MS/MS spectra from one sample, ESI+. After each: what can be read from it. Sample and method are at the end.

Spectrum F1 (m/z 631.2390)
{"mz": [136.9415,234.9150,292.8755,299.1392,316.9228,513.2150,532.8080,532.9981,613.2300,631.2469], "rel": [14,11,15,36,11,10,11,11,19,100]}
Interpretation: Composition C33H35N4O9+; not identified further. A better scan would help confirm this. Elutes at 23 s.

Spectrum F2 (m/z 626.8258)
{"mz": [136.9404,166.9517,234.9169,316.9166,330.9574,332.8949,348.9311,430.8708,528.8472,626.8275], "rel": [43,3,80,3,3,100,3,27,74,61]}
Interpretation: Likely inorganic or metal-containing ion. Elutes at 25 s.

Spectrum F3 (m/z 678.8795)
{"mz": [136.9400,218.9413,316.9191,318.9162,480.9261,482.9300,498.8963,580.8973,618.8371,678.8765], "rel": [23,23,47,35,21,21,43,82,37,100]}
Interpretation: Likely inorganic or metal-containing ion. Elutes at 26 s.

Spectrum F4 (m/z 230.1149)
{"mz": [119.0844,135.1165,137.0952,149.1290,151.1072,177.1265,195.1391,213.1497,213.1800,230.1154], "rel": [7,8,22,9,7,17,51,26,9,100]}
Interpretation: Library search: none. No confident formula. By mass alone: 151.1072 C5H15N2O3+, 135.1165 C10H15+. Elutes at 27 s.

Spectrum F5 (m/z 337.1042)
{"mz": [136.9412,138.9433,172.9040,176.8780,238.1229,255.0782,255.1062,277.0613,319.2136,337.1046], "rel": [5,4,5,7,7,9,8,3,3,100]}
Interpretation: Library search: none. No confident formula. Elutes at 28 s.

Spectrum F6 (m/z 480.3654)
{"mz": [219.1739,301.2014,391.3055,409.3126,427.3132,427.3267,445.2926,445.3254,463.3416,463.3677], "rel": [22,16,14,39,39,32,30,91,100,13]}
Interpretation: Ion formula probably C28H50NO5+. Elutes at 33 s.

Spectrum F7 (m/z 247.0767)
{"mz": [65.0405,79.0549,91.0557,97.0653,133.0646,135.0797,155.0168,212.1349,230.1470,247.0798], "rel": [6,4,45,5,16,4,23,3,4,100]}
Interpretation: Ion formula probably C14H15O2S+. Elutes at 34 s.

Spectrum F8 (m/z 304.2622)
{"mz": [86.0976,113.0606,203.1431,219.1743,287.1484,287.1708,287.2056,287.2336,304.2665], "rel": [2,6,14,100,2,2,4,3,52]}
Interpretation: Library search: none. Ranked ion formulas (unconfirmed): C20H34NO+, score 0.41. Elutes at 52 s.

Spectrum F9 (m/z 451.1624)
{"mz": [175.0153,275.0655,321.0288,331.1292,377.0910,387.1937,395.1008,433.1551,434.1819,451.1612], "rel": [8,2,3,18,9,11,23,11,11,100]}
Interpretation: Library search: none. Ranked ion formulas (unconfirmed): C21H28N2O7P+, score 0.69; C22H28ClN2O6+, score 0.09. If right, neutral C21H27N2O7P, [M+H]+. Under C21H28N2O7P+: assigned ions: 433.1551 C21H26N2O6P+, 395.1008 C17H20N2O7P+, 377.0910 C17H18N2O6P+, 321.0288 C13H10N2O6P+, 175.0153 C6H8O4P+. Mass differences fit C4H8 to 395.1008. Elutes at 53 s.

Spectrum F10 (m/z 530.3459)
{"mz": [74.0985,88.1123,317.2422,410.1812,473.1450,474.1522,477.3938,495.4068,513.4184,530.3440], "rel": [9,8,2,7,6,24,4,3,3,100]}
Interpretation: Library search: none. No confident formula. By mass alone: 88.1123 C5H14N+. Elutes at 55 s.

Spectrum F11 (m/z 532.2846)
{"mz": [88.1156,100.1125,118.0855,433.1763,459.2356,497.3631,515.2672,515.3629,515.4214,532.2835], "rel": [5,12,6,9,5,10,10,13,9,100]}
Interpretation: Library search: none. No confident formula. By mass alone: 118.0855 C5H12NO2+, 100.1125 C6H14N+. Elutes at 59 s.

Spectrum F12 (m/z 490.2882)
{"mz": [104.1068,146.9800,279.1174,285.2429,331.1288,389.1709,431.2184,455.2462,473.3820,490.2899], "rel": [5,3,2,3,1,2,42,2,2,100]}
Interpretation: Tentatively the lipid LPC 14:0 (C22H46NO7P, [M+Na]+). Elutes at 64 s.
Peak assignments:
  490.2899 precursor
  431.2184 C19H37NaO7P+
  389.1709 C16H31NaO7P+
  285.2429 C17H33O3+
  104.1068 C5H14NO+

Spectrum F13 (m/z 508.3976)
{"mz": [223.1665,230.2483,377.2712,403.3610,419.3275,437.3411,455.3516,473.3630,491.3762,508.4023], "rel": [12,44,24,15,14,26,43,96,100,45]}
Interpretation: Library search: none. Ranked ion formulas (unconfirmed): C30H54NO5+, score 0.52. Under C30H54NO5+: fragments: 491.3762 C30H51O5+, 473.3630 C30H49O4+, 455.3516 C30H47O3+, 437.3411 C30H45O2+, 230.2483 C14H32NO+. Mass differences fit H2O + NH3 to 473.3630. Elutes at 64 s.

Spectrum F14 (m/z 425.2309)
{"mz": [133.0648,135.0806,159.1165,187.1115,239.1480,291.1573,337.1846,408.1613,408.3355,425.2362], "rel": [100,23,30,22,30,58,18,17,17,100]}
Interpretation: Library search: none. No confident formula. By mass alone: 159.1165 C12H15+, 135.0806 C9H11O+. Elutes at 71 s.

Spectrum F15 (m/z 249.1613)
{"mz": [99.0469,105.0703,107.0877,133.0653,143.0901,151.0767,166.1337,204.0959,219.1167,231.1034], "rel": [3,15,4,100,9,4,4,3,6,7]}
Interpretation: Ion formula probably C12H26O3P+. This ion alone may not settle the call. Elutes at 73 s.

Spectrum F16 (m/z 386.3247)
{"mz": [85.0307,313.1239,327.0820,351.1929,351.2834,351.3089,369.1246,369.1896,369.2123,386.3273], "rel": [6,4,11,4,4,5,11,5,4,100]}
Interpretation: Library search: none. No confident formula. Elutes at 76 s.

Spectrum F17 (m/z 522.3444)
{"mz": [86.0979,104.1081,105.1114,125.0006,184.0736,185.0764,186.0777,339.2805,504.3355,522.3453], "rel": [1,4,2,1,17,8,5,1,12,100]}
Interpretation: Ion formula probably C26H51NO7P+. What was isolated is the M+2 isotope of that ion. Elutes at 81 s.

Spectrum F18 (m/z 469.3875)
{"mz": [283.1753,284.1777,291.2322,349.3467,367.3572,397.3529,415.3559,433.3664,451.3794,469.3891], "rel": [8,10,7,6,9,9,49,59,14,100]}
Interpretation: Ion formula probably C28H53O5+. Elutes at 91 s.
Peak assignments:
  469.3891 precursor
  451.3794 C28H51O4+
  433.3664 C28H49O3+
  415.3559 C28H47O2+
  367.3572 C24H47O2+
  349.3467 C24H45O+

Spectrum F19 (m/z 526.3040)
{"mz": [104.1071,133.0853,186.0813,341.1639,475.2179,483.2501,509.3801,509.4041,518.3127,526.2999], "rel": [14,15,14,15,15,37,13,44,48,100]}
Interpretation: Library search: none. No confident formula. By mass alone: 104.1071 C5H14NO+. Possible markers: 104.1071 (choline). Elutes at 98 s.

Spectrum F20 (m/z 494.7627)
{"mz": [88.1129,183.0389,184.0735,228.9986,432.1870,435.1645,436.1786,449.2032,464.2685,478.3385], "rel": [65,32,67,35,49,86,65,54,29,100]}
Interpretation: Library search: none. No confident formula. By mass alone: 88.1129 C5H14N+. Elutes at 102 s.

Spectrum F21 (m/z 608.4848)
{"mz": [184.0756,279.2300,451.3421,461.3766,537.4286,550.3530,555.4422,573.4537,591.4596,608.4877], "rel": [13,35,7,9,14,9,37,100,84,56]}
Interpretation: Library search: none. Ranked ion formulas (unconfirmed): C36H66NO6+, score 0.48. Mass differences fit NH3 to 591.4596. Elutes at 107 s.

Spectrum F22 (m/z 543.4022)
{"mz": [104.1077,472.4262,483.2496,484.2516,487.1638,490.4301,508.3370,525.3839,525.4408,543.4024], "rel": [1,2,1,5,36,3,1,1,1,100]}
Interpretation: Ion formula probably C32H56NaO5+. This ion alone may not settle the call. Elutes at 118 s.

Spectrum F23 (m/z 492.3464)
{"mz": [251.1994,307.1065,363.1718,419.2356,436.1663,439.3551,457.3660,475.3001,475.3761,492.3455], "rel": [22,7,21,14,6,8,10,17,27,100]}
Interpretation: Ion formula probably C32H46NO3+. The call may need more than this one scan. Elutes at 121 s.

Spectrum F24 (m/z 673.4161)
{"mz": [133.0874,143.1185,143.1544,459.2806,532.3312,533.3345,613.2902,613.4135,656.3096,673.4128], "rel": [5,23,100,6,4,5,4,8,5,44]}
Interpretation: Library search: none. No confident formula. By mass alone: 143.1544 C8H19N2+, 143.1185 C7H15N2O+. Elutes at 123 s.

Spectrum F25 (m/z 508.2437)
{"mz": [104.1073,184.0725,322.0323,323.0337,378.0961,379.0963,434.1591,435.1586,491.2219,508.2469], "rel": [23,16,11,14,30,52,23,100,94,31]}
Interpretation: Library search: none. No confident formula. By mass alone: 104.1073 C5H14NO+. Possible markers: 104.1073 (choline). Elutes at 124 s.

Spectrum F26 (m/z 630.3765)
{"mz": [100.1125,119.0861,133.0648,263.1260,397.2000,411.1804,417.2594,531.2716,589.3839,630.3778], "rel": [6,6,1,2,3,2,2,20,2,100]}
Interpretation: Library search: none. No confident formula. By mass alone: 119.0861 C9H11+, 100.1125 C6H14N+. Elutes at 131 s.

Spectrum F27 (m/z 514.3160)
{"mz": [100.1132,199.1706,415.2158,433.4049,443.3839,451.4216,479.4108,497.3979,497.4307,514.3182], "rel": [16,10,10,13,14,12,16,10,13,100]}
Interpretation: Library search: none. No confident formula. Elutes at 137 s.

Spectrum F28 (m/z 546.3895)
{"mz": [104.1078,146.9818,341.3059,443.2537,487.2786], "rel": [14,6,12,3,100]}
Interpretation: Ion formula probably C27H58NNaO6P+. Elutes at 147 s.

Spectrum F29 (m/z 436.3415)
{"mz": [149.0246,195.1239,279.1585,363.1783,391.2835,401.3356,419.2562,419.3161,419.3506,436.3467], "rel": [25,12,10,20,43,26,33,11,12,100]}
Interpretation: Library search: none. No confident formula. Mass differences fit NH3 to 419.3161, C2H7N to 391.2835. Elutes at 170 s.

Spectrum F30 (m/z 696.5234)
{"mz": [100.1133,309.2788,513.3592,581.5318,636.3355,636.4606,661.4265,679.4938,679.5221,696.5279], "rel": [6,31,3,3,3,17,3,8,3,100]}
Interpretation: [M+NH4]+ of C36H70O11; a weak lead is CCCCCCCCC=CCCCCCCCC(=O)OCCOCCOCCOCCOCCOCCOCCOCCOCCO or something close to it. A better scan would help confirm this. Elutes at 171 s.
Ranked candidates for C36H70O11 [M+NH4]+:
  CCCCCCCCC=CCCCCCCCC(=O)OCCOCCOCCOCCOCCOCCOCCOCCOCCO (0.58)
  other (0.42)
Peak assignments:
  696.5279 precursor
  309.2788 C20H37O2+

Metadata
Study design: Postmortem serum from infants who died of Sudden Infant Death Syndrome was compared with control infants by lipidomics. Pooled plasma, experiment pool and lipid standard runs serve as quality and reference samples.
Run type: pooled QC
Method: positive mode
Title: Metabolomics Workbench ST000673 - GNPS - Lipidomics in (SIDS) Sudden Infant Death Syndrome
